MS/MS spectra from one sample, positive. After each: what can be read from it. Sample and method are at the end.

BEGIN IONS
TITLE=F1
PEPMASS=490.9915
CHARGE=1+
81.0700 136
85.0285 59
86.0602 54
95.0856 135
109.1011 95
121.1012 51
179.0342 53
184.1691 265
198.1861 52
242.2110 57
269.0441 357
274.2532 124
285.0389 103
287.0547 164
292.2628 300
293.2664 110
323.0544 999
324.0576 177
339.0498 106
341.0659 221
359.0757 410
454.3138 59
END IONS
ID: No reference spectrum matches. No confident formula. By mass alone: 121.1012 C9H13+, 109.1011 C8H13+, 95.0856 C7H11+, 86.0602 C4H8NO+, 85.0285 C4H5O2+, 81.0700 C6H9+. Eluted at 3.1 min.

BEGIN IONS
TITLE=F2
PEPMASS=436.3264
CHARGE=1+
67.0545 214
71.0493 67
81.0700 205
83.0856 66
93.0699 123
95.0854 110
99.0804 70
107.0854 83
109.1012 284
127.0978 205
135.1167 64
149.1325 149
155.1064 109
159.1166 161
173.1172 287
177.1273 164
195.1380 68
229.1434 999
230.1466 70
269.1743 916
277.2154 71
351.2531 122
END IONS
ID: Likely formula C22H42O7 ([M+NH4]+, ion C22H46NO7+). Eluted at 3.2 min.
Assigned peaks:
  351.2531 C21H35O4+ loss of CH11NO3
  229.1434 C12H21O4+
  195.1380 C12H19O2+
  177.1273 C12H17O+
  173.1172 C9H17O3+
  159.1166 C12H15+
  155.1064 C9H15O2+
  149.1325 C11H17+
  135.1167 C10H15+
  109.1012 C8H13+
  107.0854 C8H11+
  99.0804 C6H11O+
  95.0854 C7H11+
  93.0699 C7H9+
  83.0856 C6H11+
  81.0700 C6H9+
  71.0493 C4H7O+
  67.0545 C5H7+

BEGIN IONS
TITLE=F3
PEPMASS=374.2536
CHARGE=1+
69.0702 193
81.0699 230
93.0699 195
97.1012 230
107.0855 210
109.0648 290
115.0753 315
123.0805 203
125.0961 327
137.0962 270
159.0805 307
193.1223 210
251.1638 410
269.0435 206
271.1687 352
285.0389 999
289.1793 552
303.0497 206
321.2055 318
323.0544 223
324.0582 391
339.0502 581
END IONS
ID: Likely formula C19H32O6 ([M+NH4]+, ion C19H36NO6+). Likely class: Fatty Acyls. Eluted at 3.1 min.
Assigned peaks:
  321.2055 C19H29O4+ loss of 2 H2O + NH3
  289.1793 C18H25O3+ loss of CH11NO3
  271.1687 C18H23O2+ loss of CH13NO4
  193.1223 C12H17O2+ loss of C7H19NO4
  159.0805 C11H11O+
  137.0962 C9H13O+
  125.0961 C8H13O+
  123.0805 C8H11O+
  115.0753 C6H11O2+
  109.0648 C7H9O+
  107.0855 C8H11+
  97.1012 C7H13+
  93.0699 C7H9+
  81.0699 C6H9+
  69.0702 C5H9+

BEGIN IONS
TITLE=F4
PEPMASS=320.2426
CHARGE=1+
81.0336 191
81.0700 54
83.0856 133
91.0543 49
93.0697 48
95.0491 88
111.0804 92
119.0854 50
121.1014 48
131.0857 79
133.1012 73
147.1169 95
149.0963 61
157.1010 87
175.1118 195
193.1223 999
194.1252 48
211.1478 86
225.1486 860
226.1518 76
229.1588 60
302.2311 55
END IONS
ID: Ion formula probably C16H34NO5+. Another ion of the same compound would help confirm this. Eluted at 3.2 min.
Assigned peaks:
  302.2311 C16H32NO4+ loss of H2O
  225.1486 C13H21O3+ loss of C3H13NO2
  175.1118 C12H15O+ loss of C4H19NO4
  157.1010 C12H13+ loss of C4H21NO5
  149.0963 C10H13O+ loss of C6H21NO4
  147.1169 C11H15+ loss of C5H19NO5
  133.1012 C10H13+ loss of C6H21NO5
  131.0857 C10H11+ loss of C6H23NO5
  121.1014 C9H13+ loss of C7H21NO5
  119.0854 C9H11+
  111.0804 C7H11O+
  95.0491 C6H7O+
  93.0697 C7H9+
  91.0543 C7H7+
  83.0856 C6H11+
  81.0700 C6H9+
  81.0336 C5H5O+

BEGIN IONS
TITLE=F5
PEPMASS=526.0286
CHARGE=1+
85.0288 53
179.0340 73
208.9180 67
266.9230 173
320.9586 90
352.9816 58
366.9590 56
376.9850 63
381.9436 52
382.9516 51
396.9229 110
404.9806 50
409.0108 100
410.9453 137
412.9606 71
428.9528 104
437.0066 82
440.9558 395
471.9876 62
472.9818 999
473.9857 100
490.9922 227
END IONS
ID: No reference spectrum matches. No confident formula. Mass differences fit H2O + NH3 to 490.9922. By mass alone: 85.0288 C4H5O2+. Eluted at 3.1 min.

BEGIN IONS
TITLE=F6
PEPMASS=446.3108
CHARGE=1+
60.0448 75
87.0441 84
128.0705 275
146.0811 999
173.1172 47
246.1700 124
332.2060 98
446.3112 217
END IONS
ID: Ion formula probably C23H44NO7+. Eluted at 3.1 min.
Assigned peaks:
  446.3112 C23H44NO7+ precursor
  332.2060 C16H30NO6+ loss of C7H14O
  246.1700 C12H24NO4+
  173.1172 C9H17O3+
  146.0811 C6H12NO3+
  128.0705 C6H10NO2+
  87.0441 C4H7O2+
  60.0448 C2H6NO+

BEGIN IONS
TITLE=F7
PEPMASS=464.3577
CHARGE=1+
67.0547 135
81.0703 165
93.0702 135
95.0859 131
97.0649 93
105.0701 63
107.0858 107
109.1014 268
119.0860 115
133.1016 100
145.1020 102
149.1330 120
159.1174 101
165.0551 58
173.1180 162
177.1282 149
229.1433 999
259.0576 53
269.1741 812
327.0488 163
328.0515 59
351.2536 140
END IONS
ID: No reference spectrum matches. Formula candidates: C24H50NO7+ 0.44. By mass alone: 173.1180 C9H17O3+, 159.1174 C12H15+, 149.1330 C11H17+, 145.1020 C11H13+, 133.1016 C10H13+, 119.0860 C9H11+, 109.1014 C8H13+, 107.0858 C8H11+, 105.0701 C8H9+, 95.0859 C7H11+, 93.0702 C7H9+, 81.0703 C6H9+, 67.0547 C5H7+. Eluted at 3.2 min.

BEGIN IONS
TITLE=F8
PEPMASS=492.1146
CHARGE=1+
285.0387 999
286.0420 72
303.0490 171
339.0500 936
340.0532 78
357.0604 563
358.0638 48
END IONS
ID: [M+NH4]+ of C22H18O12; best candidate, uncertain: Succinprotocetraric acid, Cc1cc(O)c(C=O)c2c1C(=O)Oc1c(COC(=O)CCC(=O)O)c(O)c(C(=O)O)c(C)c1O2. Likely class: Depsides and depsidones. Eluted at 3.2 min.
Assigned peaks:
  357.0604 C18H13O8+ loss of C4H9NO4
  339.0500 C18H11O7+ loss of C4H11NO5
  303.0490 C15H11O7+ loss of C7H11NO5
  285.0387 C15H9O6+
Ranked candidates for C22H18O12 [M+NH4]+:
  Succinprotocetraric acid, Cc1cc(O)c(C=O)c2c1C(=O)Oc1c(COC(=O)CCC(=O)O)c(O)c(C(=O)O)c(C)c1O2, p=0.55
  Cc1cc(O)c(C=O)c2c1C(=O)Oc1c(COCOC=CC(=O)O)c(O)c(C(=O)O)c(C)c1O2, p=0.12
  none of these, p=0.33

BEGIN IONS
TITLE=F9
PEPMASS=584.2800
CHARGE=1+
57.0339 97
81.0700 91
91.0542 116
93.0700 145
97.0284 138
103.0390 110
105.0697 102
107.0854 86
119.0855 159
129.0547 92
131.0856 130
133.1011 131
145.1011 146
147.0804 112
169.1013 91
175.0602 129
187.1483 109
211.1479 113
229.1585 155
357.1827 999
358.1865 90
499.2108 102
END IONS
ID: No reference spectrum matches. Formula candidates: C25H47NO12P+ 0.09. By mass alone: 169.1013 C13H13+, 145.1011 C11H13+, 133.1011 C10H13+, 131.0856 C10H11+, 119.0855 C9H11+, 107.0854 C8H11+, 105.0697 C8H9+, 103.0390 C4H7O3+, 93.0700 C7H9+, 91.0542 C7H7+, 81.0700 C6H9+, 57.0339 C3H5O+. Eluted at 3.2 min.

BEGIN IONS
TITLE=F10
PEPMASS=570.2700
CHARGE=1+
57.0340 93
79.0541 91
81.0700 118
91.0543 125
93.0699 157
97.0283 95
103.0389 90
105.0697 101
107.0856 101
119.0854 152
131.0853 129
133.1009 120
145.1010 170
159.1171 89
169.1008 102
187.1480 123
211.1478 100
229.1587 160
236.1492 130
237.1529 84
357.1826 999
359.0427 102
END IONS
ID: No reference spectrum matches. Formula candidates: C31H40NO9+ 0.23. By mass alone: 169.1008 C13H13+, 159.1171 C12H15+, 145.1010 C11H13+, 133.1009 C10H13+, 131.0853 C10H11+, 119.0854 C9H11+, 107.0856 C8H11+, 105.0697 C8H9+, 103.0389 C4H7O3+, 93.0699 C7H9+, 91.0543 C7H7+, 81.0700 C6H9+, 79.0541 C6H7+, 57.0340 C3H5O+. Eluted at 3.1 min.

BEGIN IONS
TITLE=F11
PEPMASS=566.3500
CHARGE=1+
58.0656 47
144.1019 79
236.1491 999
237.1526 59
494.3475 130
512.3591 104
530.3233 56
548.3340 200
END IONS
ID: Ion formula probably C31H52NO6S+. Eluted at 3.1 min.
Assigned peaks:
  494.3475 C28H48NO6+ loss of C3H4S
  236.1491 C10H22NO5+
  144.1019 C7H14NO2+
  58.0656 C3H8N+

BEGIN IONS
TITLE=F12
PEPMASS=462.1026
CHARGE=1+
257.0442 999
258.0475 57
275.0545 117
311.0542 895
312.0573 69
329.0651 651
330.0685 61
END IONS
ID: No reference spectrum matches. No confident formula. Eluted at 3.1 min.

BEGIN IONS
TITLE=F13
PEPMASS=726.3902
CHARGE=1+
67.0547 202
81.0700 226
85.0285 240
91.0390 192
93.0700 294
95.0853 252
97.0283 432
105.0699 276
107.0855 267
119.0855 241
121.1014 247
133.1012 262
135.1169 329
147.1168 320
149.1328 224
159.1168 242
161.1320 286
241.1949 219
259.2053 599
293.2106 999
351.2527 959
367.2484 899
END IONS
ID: Ion formula probably C33H60NO16+. Another ion of the same compound would help confirm this. Eluted at 3.2 min.
Assigned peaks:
  367.2484 C21H35O5+
  351.2527 C21H35O4+
  293.2106 C18H29O3+
  259.2053 C18H27O+
  241.1949 C18H25+
  161.1320 C12H17+
  159.1168 C12H15+
  149.1328 C11H17+
  147.1168 C11H15+
  135.1169 C10H15+
  133.1012 C10H13+
  121.1014 C9H13+
  119.0855 C9H11+
  107.0855 C8H11+
  105.0699 C8H9+
  97.0283 C5H5O2+
  95.0853 C7H11+
  93.0700 C7H9+
  91.0390 C3H7O3+
  85.0285 C4H5O2+
  81.0700 C6H9+
  67.0547 C5H7+

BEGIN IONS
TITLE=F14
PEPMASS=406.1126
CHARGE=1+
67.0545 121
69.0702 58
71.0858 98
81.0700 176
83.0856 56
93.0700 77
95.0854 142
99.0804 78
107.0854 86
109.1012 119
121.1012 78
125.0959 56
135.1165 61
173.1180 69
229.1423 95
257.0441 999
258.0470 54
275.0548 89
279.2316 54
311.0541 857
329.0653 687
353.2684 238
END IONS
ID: Ion formula probably C19H20NO9+. Eluted at 3.2 min.
Assigned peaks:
  329.0653 C17H13O7+ loss of C2H7NO2
  311.0541 C17H11O6+ loss of C2H9NO3
  275.0548 C14H11O6+ loss of C5H9NO3
  257.0441 C14H9O5+ loss of C5H11NO4
  135.1165 C10H15+
  125.0959 C8H13O+
  121.1012 C9H13+
  109.1012 C8H13+
  107.0854 C8H11+
  99.0804 C6H11O+
  95.0854 C7H11+
  93.0700 C7H9+
  83.0856 C6H11+
  81.0700 C6H9+
  71.0858 C5H11+
  69.0702 C5H9+
  67.0545 C5H7+

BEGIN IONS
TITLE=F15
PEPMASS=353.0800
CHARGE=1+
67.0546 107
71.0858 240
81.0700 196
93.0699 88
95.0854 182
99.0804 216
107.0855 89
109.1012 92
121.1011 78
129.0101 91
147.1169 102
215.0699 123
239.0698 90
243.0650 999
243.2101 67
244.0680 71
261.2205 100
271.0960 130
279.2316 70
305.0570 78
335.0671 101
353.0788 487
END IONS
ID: Ion formula probably C15H17N2O6S+. The call may need more than this one scan. Eluted at 3.2 min.
Assigned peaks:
  353.0788 C15H17N2O6S+ precursor
  305.0570 C14H13N2O4S+ loss of CH4O2
  147.1169 C11H15+
  121.1011 C9H13+
  109.1012 C8H13+
  107.0855 C8H11+
  99.0804 C6H11O+
  95.0854 C7H11+
  93.0699 C7H9+
  81.0700 C6H9+
  71.0858 C5H11+
  67.0546 C5H7+

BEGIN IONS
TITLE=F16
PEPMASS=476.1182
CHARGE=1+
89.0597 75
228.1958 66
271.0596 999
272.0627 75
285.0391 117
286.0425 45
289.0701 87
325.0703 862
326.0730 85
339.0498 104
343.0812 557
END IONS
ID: Ion formula probably C22H22NO11+. Eluted at 3.2 min.
Assigned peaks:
  343.0812 C18H15O7+ loss of C4H7NO4
  339.0498 C18H11O7+ loss of C4H11NO4
  325.0703 C18H13O6+ loss of C4H9NO5
  289.0701 C15H13O6+ loss of C7H9NO5
  285.0391 C15H9O6+ loss of C7H13NO5
  271.0596 C15H11O5+
  89.0597 C4H9O2+

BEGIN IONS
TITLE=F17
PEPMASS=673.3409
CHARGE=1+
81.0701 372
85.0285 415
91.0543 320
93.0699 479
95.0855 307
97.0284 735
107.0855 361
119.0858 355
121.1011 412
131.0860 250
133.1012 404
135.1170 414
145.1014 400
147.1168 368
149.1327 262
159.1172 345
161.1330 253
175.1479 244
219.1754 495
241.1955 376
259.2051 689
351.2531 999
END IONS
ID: Ion formula probably C33H53O14+. Eluted at 3.2 min.
Assigned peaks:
  351.2531 C21H35O4+
  259.2051 C18H27O+
  241.1955 C18H25+
  219.1754 C15H23O+
  175.1479 C13H19+
  161.1330 C12H17+
  159.1172 C12H15+
  149.1327 C11H17+
  147.1168 C11H15+
  145.1014 C11H13+
  135.1170 C10H15+
  133.1012 C10H13+
  131.0860 C10H11+
  121.1011 C9H13+
  119.0858 C9H11+
  107.0855 C8H11+
  97.0284 C5H5O2+
  95.0855 C7H11+
  93.0699 C7H9+
  91.0543 C7H7+
  85.0285 C4H5O2+
  81.0701 C6H9+

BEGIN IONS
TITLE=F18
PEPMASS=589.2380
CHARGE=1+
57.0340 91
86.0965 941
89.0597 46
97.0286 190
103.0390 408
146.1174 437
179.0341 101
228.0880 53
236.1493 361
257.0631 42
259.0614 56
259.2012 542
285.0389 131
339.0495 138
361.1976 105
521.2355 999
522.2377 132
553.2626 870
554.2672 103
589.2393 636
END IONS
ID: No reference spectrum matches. No confident formula. Mass differences fit HCl to 553.2626. By mass alone: 103.0390 C4H7O3+, 86.0965 C5H12N+, 57.0340 C3H5O+. Eluted at 3.2 min.

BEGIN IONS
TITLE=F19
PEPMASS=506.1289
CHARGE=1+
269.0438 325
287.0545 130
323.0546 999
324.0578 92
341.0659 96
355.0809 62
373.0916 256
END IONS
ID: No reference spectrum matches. Formula candidates: C23H24NO12+ 0.59. Assuming C23H24NO12+: fragment formulas: 373.0916 C19H17O8+, 355.0809 C19H15O7+, 341.0659 C18H13O7+, 323.0546 C18H11O6+, 287.0545 C15H11O6+, 269.0438 C15H9O5+. Eluted at 3.1 min.

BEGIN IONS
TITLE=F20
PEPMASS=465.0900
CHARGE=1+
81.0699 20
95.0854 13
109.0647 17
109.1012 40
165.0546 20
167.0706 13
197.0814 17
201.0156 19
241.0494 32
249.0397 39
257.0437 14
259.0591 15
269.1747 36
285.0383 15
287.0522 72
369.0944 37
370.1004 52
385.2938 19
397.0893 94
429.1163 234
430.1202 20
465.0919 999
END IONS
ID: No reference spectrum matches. No confident formula. Mass differences fit HCl to 429.1163. By mass alone: 109.1012 C8H13+, 95.0854 C7H11+, 81.0699 C6H9+. Eluted at 3.2 min.

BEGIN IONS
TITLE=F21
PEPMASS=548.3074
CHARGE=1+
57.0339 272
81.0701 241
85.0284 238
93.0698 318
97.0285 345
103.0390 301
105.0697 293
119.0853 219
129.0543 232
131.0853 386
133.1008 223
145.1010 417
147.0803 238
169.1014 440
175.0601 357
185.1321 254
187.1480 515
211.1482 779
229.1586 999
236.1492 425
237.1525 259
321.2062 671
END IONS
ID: Ion formula probably C27H42N5O7+. The call may need more than this one scan. Eluted at 3.1 min.
Assigned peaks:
  237.1525 C17H19N+•
  229.1586 C16H21O+
  211.1482 C16H19+
  187.1480 C14H19+
  185.1321 C14H17+
  175.0601 C7H11O5+
  169.1014 C13H13+
  147.0803 C10H11O+
  145.1010 C11H13+
  133.1008 C10H13+
  131.0853 C10H11+
  129.0543 C6H9O3+
  119.0853 C9H11+
  105.0697 C8H9+
  103.0390 C4H7O3+
  97.0285 C5H5O2+
  93.0698 C7H9+
  85.0284 C4H5O2+
  81.0701 C6H9+
  57.0339 C3H5O+

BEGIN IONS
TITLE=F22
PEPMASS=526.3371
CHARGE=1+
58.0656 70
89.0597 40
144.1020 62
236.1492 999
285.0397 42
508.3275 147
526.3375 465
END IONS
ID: Likely formula C28H47NO8 ([M+H]+, ion C28H48NO8+). Eluted at 3.2 min.
Assigned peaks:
  526.3375 C28H48NO8+ precursor
  508.3275 C28H46NO7+ loss of H2O
  236.1492 C10H22NO5+
  144.1020 C7H14NO2+
  58.0656 C3H8N+

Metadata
Source given for the study: environmental samples
Mass spectrometer: Q Exactive
Preparation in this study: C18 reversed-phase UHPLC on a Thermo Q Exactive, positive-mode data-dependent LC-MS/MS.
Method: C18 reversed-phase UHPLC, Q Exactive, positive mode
Title: EMP 500 Metabolomics
